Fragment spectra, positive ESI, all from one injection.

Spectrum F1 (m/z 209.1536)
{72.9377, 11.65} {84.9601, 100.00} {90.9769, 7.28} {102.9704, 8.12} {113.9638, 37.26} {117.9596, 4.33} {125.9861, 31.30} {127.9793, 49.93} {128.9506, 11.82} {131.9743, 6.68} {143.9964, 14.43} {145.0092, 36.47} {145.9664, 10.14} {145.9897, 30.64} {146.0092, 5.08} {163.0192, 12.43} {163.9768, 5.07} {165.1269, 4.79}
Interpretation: Tentative composition C13H21O2+. The call may need more than this one scan. Much of the strong signal is not assigned to this ion. Observed at 204 s.

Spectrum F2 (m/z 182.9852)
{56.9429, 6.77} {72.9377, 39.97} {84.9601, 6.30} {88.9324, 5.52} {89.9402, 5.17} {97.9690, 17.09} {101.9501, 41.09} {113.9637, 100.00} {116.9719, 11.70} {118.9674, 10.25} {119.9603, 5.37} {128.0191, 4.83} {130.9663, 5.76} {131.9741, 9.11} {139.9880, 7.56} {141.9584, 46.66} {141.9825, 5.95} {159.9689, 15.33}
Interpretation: Reads as inorganic or metal-containing ion. (p = 0.80). Observed at 204 s.

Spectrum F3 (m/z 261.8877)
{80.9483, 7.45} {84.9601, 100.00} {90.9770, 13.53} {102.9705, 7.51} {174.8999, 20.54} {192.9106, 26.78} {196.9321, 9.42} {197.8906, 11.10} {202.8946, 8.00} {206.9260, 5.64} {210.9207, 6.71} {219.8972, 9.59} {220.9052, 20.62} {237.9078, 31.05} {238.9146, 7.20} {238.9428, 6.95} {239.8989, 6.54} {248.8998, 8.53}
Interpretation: Reads as inorganic or metal-containing ion. (p = 0.80). Observed at 204 s.

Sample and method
Organism or sample type: Nelumbo nucifera
Acquired on: Q Exactive
Study design: Lotus leaf (Nelumbinis Folium) was analysed by LC-MS/MS for a GNPS molecular networking workshop.
Material: leaf
Method: Q Exactive
Project: Workshop molecular network
